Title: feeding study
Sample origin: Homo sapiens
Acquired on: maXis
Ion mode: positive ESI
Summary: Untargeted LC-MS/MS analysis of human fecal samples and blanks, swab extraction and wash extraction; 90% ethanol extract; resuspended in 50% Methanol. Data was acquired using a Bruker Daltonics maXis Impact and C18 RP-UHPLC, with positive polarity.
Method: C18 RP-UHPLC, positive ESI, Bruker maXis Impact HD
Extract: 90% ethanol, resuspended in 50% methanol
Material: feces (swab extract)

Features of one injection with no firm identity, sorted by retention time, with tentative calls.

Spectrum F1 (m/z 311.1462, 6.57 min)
149.0594 100 C9H9O2+
105.0333 70 C7H5O+
123.0795 19
309.1650 10
157.0177 8
253.1041 7 C11H18NaO5+ (loss of C3H6O)
237.1087 7 C11H18NaO4+ (loss of C3H6O2)
97.0640 7
181.0843 6
95.0857 6 C7H11+
153.0175 5
119.0845 5
95.0496 5 C6H7O+
253.1392 5 C12H22NaO4+ (loss of C2H2O2)
What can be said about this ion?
Best ion formula, uncertain: C14H24NaO6+. The call may need more than this one scan. Estimated probability 0.62.

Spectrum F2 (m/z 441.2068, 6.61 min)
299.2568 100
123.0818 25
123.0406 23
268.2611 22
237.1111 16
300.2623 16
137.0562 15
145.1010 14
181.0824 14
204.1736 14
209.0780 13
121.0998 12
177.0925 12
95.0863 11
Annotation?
By mass alone: 95.0863 C7H11+.

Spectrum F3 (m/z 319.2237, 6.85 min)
319.2229 100 C18H32NaO3+ (precursor)
239.1576 18
121.1009 16 C9H13+
248.1610 14
135.1159 13
133.1021 12 C10H13+
139.0065 11
165.0888 10 C8H14NaO2+
111.0788 9 C5H12NaO+
105.0693 9
95.0842 8
317.2084 8
93.0701 8 C7H9+
123.0793 8
What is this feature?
The ion is C18H32NaO3+. Another ion of the same compound would help confirm this. Estimated probability 0.94.

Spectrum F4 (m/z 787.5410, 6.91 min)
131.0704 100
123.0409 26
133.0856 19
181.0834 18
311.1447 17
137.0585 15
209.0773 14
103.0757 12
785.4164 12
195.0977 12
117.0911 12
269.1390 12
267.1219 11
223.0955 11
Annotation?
Not annotated.

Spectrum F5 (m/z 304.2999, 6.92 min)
91.0546 100 C7H7+
212.2372 98 C14H30N+ (loss of C7H8)
304.2995 71 C21H38N+ (precursor)
213.2411 12
92.0575 7
Best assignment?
[M]+ of C21H38N; probably Benzododecinium, CCCCCCCCCCCC[N+](C)(C)Cc1ccccc1 or a near isomer. Likely class: Benzene and substituted derivatives. Estimated probability 0.72.
Ranked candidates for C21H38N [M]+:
- 0.72 Benzododecinium, CCCCCCCCCCCC[N+](C)(C)Cc1ccccc1
- 0.28 something else

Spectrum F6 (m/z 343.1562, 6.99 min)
105.0338 100 C7H5O+
163.0756 64 C10H11O2+
164.0780 12
123.0431 8 C7H7O2+
137.0961 5 C9H13O+
Annotation?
Tentatively Di(propylene glycol) dibenzoate, CC(COCC(C)OC(=O)c1ccccc1)OC(=O)c1ccccc1 (C20H22O5, [M+H]+). Likely class: Benzene and substituted derivatives. Estimated probability 0.58.
Ranked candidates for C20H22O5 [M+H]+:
- 0.58 Di(propylene glycol) dibenzoate, CC(COCC(C)OC(=O)c1ccccc1)OC(=O)c1ccccc1
- 0.11 2-(2-benzoyloxypropoxy)propyl benzoate, CC(COC(=O)c1ccccc1)OCC(C)OC(=O)c1ccccc1
- 0.10 3-(3-benzoyloxypropoxy)propyl benzoate, O=C(OCCCOCCCOC(=O)c1ccccc1)c1ccccc1
- 0.09 2-(1-benzoyloxypropan-2-yloxy)propyl benzoate, CC(COC(=O)c1ccccc1)OC(C)COC(=O)c1ccccc1
- 0.12 something else

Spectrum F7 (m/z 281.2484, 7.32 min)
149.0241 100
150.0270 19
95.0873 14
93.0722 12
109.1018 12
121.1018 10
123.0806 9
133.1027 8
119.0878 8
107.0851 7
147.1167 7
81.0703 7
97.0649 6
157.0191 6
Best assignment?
Best ion formula, uncertain: C18H33O2+. Much of the strong signal is not assigned to this ion.

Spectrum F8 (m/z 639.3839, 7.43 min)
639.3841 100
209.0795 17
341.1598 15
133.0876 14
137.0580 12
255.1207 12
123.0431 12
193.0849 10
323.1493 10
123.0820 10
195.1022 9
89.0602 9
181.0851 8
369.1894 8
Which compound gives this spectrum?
By mass alone: 123.0820 C8H11O+, 89.0602 C4H9O2+. Formula candidates: C36H56NaO8+, score 0.11.

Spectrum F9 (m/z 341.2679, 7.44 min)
341.2673 100 C20H37O4+ (precursor)
105.0335 24 C7H5O+
183.0645 22
209.0819 21
163.0753 17 C10H11O2+
123.0817 11 C8H11O+
111.0803 11 C7H11O+
169.0856 10 C9H13O3+
137.0955 10 C9H13O+
99.0439 9 C5H7O2+
137.0600 9 C8H9O2+
123.0433 7 C7H7O2+
109.1010 7 C8H13+
97.0674 7
What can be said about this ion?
Best ion formula, uncertain: C20H37O4+. This scan alone may not settle the call. Estimated probability 0.74.

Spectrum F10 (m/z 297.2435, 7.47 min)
183.1380 100 C11H19O2+
169.1595 30 C11H21O+
237.1113 29
95.0854 28 C7H11+
81.0707 23 C6H9+
109.1020 20 C8H13+
121.1004 18 C9H13+
107.0864 16 C8H11+
251.2398 15 C17H31O+ (loss of CH2O2)
133.1012 14 C10H13+
123.0830 12
79.0542 11 C6H7+
179.0702 11
184.1434 11
What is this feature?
Best ion formula, uncertain: C18H33O3+. Estimated probability 0.80.

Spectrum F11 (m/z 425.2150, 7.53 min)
123.0803 100 C8H11O+
423.1808 90
237.1118 85
181.0838 69 C8H14NaO3+
121.1011 50 C9H13+
235.1324 48
179.0693 46
119.0857 42 C9H11+
425.2134 41 C20H34NaO8+ (precursor)
95.0894 40
423.2358 40
123.0403 39 C5H8NaO2+
163.1108 38
183.0644 37
Best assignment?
C20H34NaO8+; most likely C20H34O8 as [M+Na]+. No structure assigned. This scan alone may not settle the call. Estimated probability 0.80.

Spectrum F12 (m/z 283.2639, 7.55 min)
93.0708 100 C7H9+
107.0862 98 C8H11+
121.1014 95 C9H13+
95.0860 89 C7H11+
135.1166 87 C10H15+
149.1345 59
97.0644 57 C6H9O+
83.0862 54 C6H11+
111.0806 52 C7H11O+
97.1025 49 C7H13+
163.1481 48
81.0713 44 C6H9+
69.0709 40 C5H9+
109.1029 34 C8H13+
What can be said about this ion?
C18H35O2+; most likely C18H34O2 as [M+H]+. No structure assigned. Estimated probability 0.84.

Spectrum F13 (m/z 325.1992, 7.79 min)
325.1992 100 C18H29O5+ (precursor)
107.0860 12 C8H11+
123.0802 12 C8H11O+
179.1052 9 C11H15O2+
119.0857 9 C9H11+
269.1365 9 C14H21O5+ (loss of C4H8)
109.1003 8 C8H13+
137.0973 8 C9H13O+
193.0820 7
121.1012 7 C9H13+
95.0863 6 C7H11+
123.0445 6 C7H7O2+
323.1457 6
265.1027 5
What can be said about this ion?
Best ion formula, uncertain: C18H29O5+. This scan alone may not settle the call. Estimated probability 0.70.

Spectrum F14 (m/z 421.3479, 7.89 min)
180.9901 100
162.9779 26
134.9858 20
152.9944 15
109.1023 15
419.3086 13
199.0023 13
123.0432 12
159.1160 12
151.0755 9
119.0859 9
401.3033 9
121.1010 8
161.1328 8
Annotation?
By mass alone: 109.1023 C8H13+.

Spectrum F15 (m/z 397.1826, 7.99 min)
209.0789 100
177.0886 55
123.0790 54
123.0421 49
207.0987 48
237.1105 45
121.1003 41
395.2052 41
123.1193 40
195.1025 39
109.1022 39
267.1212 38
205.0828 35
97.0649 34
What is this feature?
By mass alone: 109.1022 C8H13+. Formula candidates: C18H30NaO8+, score 0.12.

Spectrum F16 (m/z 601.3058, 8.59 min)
601.3099 100 C28H51NaO10P+ (precursor)
315.0949 56
209.0781 40 C9H14NaO4+
181.0827 39 C8H14NaO3+
179.0670 35 C8H12NaO3+
137.0560 34 C6H10NaO2+
197.0777 34 C8H14NaO4+
123.0408 34 C5H8NaO2+
329.1549 31
183.0623 28 C7H12NaO4+
195.0978 28 C9H16NaO3+
123.0792 26
545.2432 26
313.1586 22
What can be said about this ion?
Best ion formula, uncertain: C28H51NaO10P+. This scan alone may not settle the call. Estimated probability 0.76.

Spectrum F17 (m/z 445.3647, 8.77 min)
165.0902 100 C10H13O2+
123.0417 17
123.0803 17 C8H11O+
255.1188 16
177.0886 13
149.0932 13
237.1075 11
205.1216 11 C13H17O2+
181.0814 10
97.0640 9 C6H9O+
109.0995 9
163.1087 8
95.0860 8 C7H11+
151.0727 8
Identity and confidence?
The ion is C29H49O3+. This scan alone may not settle the call. Estimated probability 0.91.

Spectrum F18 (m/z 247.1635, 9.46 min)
124.0857 100 C6H10N3+
148.0855 33 C8H10N3+ (loss of C4H9N3)
109.0641 14
245.0992 7
95.0848 7 C7H11+
107.0805 5
193.0849 5
149.0883 5
83.0594 5 C4H7N2+
What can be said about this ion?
Best ion formula, uncertain: C12H19N6+. Estimated probability 0.74.

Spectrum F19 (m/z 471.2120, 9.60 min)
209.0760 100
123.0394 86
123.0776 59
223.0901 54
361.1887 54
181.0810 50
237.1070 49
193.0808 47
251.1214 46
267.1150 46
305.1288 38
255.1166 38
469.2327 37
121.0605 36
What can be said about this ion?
No confident match or formula.

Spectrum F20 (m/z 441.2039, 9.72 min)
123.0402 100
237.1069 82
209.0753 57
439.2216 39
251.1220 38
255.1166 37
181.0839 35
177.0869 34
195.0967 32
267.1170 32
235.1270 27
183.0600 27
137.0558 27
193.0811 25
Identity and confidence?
Formula candidates: C24H29N2O6+, score 0.11.

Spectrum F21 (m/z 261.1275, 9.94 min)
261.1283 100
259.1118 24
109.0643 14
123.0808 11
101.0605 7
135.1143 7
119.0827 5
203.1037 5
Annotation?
Formula candidates: C11H21N2O3S+, score 0.66. The first would be C11H20N2O3S as [M+H]+. Assuming C11H21N2O3S+: fragment formulas: 135.1143 C5H15N2O2+, 123.0808 C8H11O+, 119.0827 C4H11N2O2+, 109.0643 C7H9O+, 101.0605 C5H9O2+.

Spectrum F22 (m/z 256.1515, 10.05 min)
137.0944 100
123.0812 27 C8H11O+
95.0848 26 C7H11+
109.1001 25 C8H13+
139.0742 22 C8H11O2+
179.1031 18
122.0709 15
98.0603 14 C5H8NO+
97.0648 13 C6H9O+
107.0846 11 C8H11+
159.1163 10 C12H15+ (loss of CH7NO4)
121.1014 9 C9H13+
197.1168 9 C11H17O3+ (loss of C2H5NO)
138.0937 8
What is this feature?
The ion is C13H22NO4+. Estimated probability 0.97.

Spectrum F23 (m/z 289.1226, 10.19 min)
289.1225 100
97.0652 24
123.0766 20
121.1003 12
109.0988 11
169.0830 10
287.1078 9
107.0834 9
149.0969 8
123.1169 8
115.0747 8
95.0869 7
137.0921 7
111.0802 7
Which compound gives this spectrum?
By mass alone: 95.0869 C7H11+.

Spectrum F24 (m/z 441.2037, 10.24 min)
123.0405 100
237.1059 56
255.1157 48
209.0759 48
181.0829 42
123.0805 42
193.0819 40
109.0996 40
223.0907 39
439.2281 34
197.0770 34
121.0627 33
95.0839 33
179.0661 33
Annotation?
Formula candidates: C24H29N2O6+, score 0.13.

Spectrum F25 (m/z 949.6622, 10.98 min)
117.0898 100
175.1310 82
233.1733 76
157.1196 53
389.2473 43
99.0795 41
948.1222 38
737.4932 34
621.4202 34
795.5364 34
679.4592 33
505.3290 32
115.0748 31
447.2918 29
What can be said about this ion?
Unassigned.

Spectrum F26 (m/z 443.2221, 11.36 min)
124.0855 100
123.0787 73
123.0413 52 C2H7N2O4+
255.1173 41
137.0961 35 C9H13O+
181.0814 32 C5H13N2O5+
237.1075 31 C8H17N2O6+
139.0730 29 C3H11N2O4+
97.0642 24 C6H9O+
295.1506 23 C23H19+
197.0767 23 C5H13N2O6+
95.0852 22 C7H11+
183.0617 22 C4H11N2O6+
443.2173 21 C24H31N2O6+ (precursor)
Identity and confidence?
Best ion formula, uncertain: C24H31N2O6+. The call may need more than this one scan. Estimated probability 0.69.

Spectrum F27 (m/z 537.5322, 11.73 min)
282.2779 100 C18H36NO+
283.2806 22
299.3041 18 C18H39N2O+
281.2937 15 C18H37N2+
Which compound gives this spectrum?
Tentatively N-[2-(hexadecanoylamino)ethyl]hexadecanamide, CCCCCCCCCCCCCCCC(=O)NCCNC(=O)CCCCCCCCCCCCCCC or a related isomer (C34H68N2O2, [M+H]+). Likely class: Fatty Acyls. Estimated probability 0.67.
Ranked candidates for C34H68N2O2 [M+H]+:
- 0.67 N-[2-(hexadecanoylamino)ethyl]hexadecanamide, CCCCCCCCCCCCCCCC(=O)NCCNC(=O)CCCCCCCCCCCCCCC
- 0.33 something else

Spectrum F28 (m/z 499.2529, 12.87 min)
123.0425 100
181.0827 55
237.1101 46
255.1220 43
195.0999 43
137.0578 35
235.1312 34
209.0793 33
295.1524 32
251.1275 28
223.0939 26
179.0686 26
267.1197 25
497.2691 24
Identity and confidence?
Formula candidates: C23H40NaO10+, score 0.11.

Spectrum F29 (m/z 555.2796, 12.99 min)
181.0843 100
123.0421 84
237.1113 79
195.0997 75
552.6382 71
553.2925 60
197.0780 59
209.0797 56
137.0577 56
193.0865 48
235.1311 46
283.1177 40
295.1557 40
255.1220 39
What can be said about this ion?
Formula candidates: C26H44NaO11+, score 0.09.
